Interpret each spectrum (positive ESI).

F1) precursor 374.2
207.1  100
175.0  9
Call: Best ion formula, uncertain: C20H24NO6+. A better scan would help confirm this. Estimated probability 0.73. Observed at 1686 s. CE 35.

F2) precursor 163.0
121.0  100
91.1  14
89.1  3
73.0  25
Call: Reads as inorganic or metal-containing ion. A better scan would help confirm this. Estimated probability 0.78. Observed at 1794 s. CE 35.

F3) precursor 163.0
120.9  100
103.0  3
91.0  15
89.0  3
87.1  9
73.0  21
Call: Reads as inorganic or metal-containing ion. A better scan would help confirm this. Estimated probability 0.78. Observed at 1781 s. CE 35.

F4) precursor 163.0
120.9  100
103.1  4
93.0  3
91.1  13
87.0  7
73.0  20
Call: Reads as inorganic or metal-containing ion. A better scan would help confirm this. Estimated probability 0.78. Observed at 1797 s. CE 35.

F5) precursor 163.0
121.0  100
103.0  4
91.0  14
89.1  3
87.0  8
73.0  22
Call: Reads as inorganic or metal-containing ion. A better scan would help confirm this. Estimated probability 0.78. Observed at 1799 s. CE 35.

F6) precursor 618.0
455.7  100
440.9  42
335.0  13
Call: Reads as inorganic or metal-containing ion. A better scan would help confirm this. Estimated probability 0.78. Observed at 1796 s. CE 35.

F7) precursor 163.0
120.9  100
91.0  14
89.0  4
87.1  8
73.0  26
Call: Reads as inorganic or metal-containing ion. Estimated probability 0.80. Observed at 1790 s. CE 35.

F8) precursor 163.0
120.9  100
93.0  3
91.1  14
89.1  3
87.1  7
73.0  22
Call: Reads as inorganic or metal-containing ion. A better scan would help confirm this. Estimated probability 0.78. Observed at 1803 s. CE 35.

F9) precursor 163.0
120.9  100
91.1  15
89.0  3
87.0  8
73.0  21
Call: Reads as inorganic or metal-containing ion. A better scan would help confirm this. Estimated probability 0.78. Observed at 1801 s. CE 35.

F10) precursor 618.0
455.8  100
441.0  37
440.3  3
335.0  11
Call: Reads as inorganic or metal-containing ion. A better scan would help confirm this. Estimated probability 0.78. Observed at 1800 s. CE 35.

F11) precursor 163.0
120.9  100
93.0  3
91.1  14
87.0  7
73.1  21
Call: Reads as inorganic or metal-containing ion. A better scan would help confirm this. Estimated probability 0.78. Observed at 1792 s. CE 35.

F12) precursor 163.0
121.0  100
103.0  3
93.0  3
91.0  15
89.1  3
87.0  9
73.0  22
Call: Reads as inorganic or metal-containing ion. A better scan would help confirm this. Estimated probability 0.78. Observed at 1795 s. CE 35.

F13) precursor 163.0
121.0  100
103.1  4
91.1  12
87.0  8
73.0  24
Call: Reads as inorganic or metal-containing ion. A better scan would help confirm this. Estimated probability 0.78. Observed at 1783 s. CE 35.

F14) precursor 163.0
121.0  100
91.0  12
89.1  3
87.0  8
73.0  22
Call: Reads as inorganic or metal-containing ion. A better scan would help confirm this. Estimated probability 0.78. Observed at 1785 s. CE 35.

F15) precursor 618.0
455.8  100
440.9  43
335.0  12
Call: Reads as inorganic or metal-containing ion. Estimated probability 0.65. Observed at 1798 s. CE 35.

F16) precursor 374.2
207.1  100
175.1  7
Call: Best ion formula, uncertain: C20H24NO6+. A better scan would help confirm this. Observed at 1689 s. CE 35.

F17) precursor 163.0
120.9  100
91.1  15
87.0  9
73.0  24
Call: Reads as inorganic or metal-containing ion. A better scan would help confirm this. Estimated probability 0.78. Observed at 1787 s. CE 35.

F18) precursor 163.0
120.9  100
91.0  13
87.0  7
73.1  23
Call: Reads as inorganic or metal-containing ion. A better scan would help confirm this. Estimated probability 0.78. Observed at 1780 s. CE 35.

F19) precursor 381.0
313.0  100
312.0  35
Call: Reads as inorganic or metal-containing ion. Estimated probability 0.65. Observed at 1748 s. CE 35.

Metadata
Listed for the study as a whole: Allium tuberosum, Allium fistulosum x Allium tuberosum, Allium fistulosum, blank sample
MS platform: LTQ-FT (Thermo Fisher Scientific)
Sample: organism: Allium fistulosum x Allium tuberosum; cultivar: Nakamidori; tissue: leaf
Project: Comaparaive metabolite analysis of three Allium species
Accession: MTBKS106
